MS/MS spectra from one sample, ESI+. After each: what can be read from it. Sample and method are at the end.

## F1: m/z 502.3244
strong (>30%): 187.144 [C9H19N2O2+] 215.138 [C10H19N2O3+]
medium (5-30%): 132.100 136.073 142.119 143.121 148.005 157.094 165.038 188.148 189.122 211.137 211.151 216.143 233.168 288.191 [C13H26N3O4+] 314.203 [C10H28N5O6+ loss of C13H16O] 387.207
Assignment: C23H44N5O7+; most likely C23H43N5O7 as [M+H]+. No structure assigned. This scan alone may not settle the call. (p = 0.78). Eluted at 3.5 min.

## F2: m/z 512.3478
strong (>30%): 185.129 [C9H17N2O2+] 215.138 [C10H19N2O3+]
medium (5-30%): 126.023 157.135 169.128 186.131 195.115 [C15H15+] 211.153 216.142 225.138 [C15H17N2+] 227.148 [C10H19N4O2+] 227.175 [C12H23N2O2+] 231.135 [C10H19N2O4+] 305.221 335.238 351.225 369.240 370.248
Assignment: C25H46N5O6+; most likely C25H45N5O6 as [M+H]+. No structure assigned. This scan alone may not settle the call. (p = 0.70). Eluted at 3.8 min.

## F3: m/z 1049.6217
strong (>30%): 417.335 418.339 464.281 482.293 497.291 500.305
medium (5-30%): 435.350 462.269 465.286 466.285 480.279 483.295 498.288 501.308 516.298 952.656 985.667 [C54H94N2NaO12+ loss of S2] 986.669
Assignment: Ion formula probably C54H94N2NaO12S2+. This ion alone may not settle the call. (p = 0.60). Eluted at 4.7 min.

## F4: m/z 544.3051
strong (>30%): 399.323 417.337 475.338 [C29H47O5+ loss of NNaS] 476.343
medium (5-30%): 381.310 [C25H42NaO+ loss of C4H5NO4S] 400.328 418.339 457.328
weak (<5%): 145.097 253.196 255.207 291.232 305.244 419.338 458.330 477.347 479.278 497.297
Assignment: Ion formula probably C29H47NNaO5S+. This ion alone may not settle the call. (p = 0.78). Eluted at 4.8 min.

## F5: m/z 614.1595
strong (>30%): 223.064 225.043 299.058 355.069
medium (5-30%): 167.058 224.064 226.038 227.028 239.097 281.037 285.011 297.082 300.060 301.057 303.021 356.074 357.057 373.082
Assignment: Likely siloxane background ion. (p = 0.95). Eluted at 8.7 min.

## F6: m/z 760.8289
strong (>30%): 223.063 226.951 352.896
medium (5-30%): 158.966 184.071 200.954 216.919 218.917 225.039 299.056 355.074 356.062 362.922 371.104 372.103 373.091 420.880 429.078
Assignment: Likely salt cluster ion: C10H10O20ClNa12+. This scan alone may not settle the call. (p = 0.68). Eluted at 9.6 min.

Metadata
Source given for the study: animalia
MS platform: maXis
Preparation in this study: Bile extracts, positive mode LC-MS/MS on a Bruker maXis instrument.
Material: bile
Method: positive mode LC-MS/MS, maXis
Title: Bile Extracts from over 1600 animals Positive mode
